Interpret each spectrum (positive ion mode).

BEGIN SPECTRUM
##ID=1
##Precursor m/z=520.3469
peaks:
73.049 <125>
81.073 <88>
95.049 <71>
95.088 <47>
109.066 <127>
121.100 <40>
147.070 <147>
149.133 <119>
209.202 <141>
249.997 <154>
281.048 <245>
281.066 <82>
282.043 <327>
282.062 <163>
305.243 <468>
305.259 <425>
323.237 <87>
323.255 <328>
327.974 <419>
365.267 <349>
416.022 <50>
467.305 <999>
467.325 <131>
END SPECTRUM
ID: By mass alone: 149.133 C11H17+, 109.066 C7H9O+. Retention 1559 s.

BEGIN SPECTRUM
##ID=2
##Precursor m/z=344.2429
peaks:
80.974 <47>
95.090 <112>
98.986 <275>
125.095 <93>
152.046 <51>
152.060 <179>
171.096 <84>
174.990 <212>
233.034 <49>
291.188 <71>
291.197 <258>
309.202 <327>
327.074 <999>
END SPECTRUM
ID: Tentative composition C18H34NO5+. Some main peaks are unassigned, so the spectrum may be mixed. Retention 1565 s.

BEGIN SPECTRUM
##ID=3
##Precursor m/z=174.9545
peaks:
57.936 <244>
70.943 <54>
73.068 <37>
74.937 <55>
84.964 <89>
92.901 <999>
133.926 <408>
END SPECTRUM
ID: Reads as inorganic or metal-containing ion. (p = 0.80). Retention 1573 s.

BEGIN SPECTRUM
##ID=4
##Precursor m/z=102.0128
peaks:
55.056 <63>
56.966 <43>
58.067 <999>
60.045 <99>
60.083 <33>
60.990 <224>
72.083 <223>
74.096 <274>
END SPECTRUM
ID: Not annotated. Retention 1529 s.

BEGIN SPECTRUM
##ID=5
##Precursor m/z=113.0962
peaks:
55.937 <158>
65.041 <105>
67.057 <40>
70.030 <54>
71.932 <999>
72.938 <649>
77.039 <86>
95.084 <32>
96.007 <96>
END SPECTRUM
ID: Reads as inorganic or metal-containing ion. (p = 0.80). Retention 1517 s.

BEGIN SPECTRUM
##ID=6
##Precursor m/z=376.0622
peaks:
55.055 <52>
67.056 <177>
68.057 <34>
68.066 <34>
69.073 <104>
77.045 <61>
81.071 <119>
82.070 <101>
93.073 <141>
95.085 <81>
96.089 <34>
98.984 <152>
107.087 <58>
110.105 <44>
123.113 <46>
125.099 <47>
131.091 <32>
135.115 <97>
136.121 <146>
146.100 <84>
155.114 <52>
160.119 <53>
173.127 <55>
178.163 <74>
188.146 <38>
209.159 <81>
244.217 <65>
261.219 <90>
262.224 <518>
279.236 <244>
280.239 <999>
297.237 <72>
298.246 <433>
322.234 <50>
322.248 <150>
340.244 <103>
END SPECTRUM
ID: By mass alone: 107.087 C8H11+, 95.085 C7H11+, 81.071 C6H9+, 55.055 C4H7+. Retention 1499 s.

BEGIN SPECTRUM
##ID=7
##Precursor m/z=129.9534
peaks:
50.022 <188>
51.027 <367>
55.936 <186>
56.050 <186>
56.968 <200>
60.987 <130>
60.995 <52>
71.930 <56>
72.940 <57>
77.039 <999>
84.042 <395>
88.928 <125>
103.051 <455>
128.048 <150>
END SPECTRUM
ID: Not annotated. Retention 1511 s.

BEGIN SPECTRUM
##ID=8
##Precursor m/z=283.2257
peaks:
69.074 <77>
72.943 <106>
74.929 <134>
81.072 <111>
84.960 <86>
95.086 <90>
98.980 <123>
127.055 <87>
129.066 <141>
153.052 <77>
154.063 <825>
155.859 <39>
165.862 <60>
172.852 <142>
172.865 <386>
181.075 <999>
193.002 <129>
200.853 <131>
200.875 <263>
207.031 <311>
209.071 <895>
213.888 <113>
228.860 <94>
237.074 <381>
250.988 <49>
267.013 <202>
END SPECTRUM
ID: By mass alone: 95.086 C7H11+. Retention 1551 s.

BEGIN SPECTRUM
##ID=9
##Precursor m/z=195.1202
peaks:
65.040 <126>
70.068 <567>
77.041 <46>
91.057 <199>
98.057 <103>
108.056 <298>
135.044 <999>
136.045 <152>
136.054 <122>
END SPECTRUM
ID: Ion formula C11H16NO2+; adduct and structure open. The selected precursor is its M+1 isotope peak. Retention 1522 s.

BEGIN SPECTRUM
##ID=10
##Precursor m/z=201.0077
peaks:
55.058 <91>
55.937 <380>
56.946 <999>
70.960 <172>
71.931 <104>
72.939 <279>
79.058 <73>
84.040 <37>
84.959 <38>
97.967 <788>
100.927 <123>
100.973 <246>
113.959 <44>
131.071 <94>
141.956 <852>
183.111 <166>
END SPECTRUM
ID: Reads as inorganic or metal-containing ion. (p = 0.80). Retention 1517 s.

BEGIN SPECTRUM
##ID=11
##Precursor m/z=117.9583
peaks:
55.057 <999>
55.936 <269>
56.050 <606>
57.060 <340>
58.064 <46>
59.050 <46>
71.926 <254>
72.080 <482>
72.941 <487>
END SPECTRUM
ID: Unknown. Retention 1509 s.

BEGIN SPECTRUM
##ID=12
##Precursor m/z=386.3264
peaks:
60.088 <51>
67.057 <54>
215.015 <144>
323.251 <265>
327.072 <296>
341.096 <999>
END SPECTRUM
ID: Tentative composition C22H44NO4+. Some main peaks are unassigned, so the spectrum may be mixed. Retention 1562 s.

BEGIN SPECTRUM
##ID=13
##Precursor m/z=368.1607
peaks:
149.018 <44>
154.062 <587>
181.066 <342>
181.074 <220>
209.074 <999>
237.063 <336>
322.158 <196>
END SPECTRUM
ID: C20H22N3O4+; most likely C20H21N3O4 as [M+H]+. No structure assigned. Retention 1559 s.

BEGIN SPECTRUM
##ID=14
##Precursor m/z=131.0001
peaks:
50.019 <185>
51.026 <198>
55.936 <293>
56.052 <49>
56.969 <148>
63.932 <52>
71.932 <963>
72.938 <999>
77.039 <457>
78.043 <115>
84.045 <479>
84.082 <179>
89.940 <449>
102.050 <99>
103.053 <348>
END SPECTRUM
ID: Reads as inorganic or metal-containing ion. (p = 0.80). Retention 1509 s.

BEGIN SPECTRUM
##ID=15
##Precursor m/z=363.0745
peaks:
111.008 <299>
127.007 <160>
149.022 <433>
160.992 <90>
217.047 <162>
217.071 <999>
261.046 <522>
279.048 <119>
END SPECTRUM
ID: By mass alone: 111.008 C5H3O3+. Candidate ion formulas, none certain: C14H21O7P2+ (100% of fragment height). Retention 1552 s.

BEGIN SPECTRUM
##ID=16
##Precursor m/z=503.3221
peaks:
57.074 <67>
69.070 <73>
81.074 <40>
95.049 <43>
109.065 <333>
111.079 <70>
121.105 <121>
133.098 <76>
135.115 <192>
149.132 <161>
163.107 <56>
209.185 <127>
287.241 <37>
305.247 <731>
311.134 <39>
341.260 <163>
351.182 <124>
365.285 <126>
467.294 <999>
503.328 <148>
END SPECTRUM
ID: By mass alone: 163.107 C6H15N2O3+, 109.065 C7H9O+, 69.070 C5H9+. Retention 1558 s.

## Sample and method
Source given for the study: vinegar
MS platform: Agilent 5977B,  TripleTOF5600
Run details: material: commercial vinegar
Dataset: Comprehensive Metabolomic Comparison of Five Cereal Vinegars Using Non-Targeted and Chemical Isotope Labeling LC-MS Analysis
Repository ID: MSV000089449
